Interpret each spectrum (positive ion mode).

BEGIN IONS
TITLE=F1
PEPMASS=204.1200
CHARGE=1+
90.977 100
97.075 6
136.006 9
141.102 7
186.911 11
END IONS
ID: Likely inorganic or metal-containing ion. A better scan would help confirm this. Eluted at 16 s.

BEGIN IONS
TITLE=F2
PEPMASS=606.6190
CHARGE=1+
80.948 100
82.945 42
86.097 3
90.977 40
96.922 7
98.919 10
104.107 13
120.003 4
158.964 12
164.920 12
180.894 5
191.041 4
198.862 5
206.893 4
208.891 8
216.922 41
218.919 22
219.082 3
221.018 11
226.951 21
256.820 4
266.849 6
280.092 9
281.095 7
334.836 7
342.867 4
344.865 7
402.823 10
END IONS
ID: Likely inorganic or metal-containing ion. Eluted at 16 s.

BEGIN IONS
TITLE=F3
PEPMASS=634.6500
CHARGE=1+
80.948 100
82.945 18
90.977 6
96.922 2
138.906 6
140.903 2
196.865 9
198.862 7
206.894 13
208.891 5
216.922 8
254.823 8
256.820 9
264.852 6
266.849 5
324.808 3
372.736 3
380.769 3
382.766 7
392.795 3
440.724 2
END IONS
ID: Likely inorganic or metal-containing ion. Eluted at 16 s.

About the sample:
Sample origin: Papio
MS platform: Q Exactive
Preparation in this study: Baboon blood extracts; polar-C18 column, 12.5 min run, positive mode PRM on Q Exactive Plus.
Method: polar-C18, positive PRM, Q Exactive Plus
Material: blood
Dataset: Massive UTEP BB Pos PRM 04192019
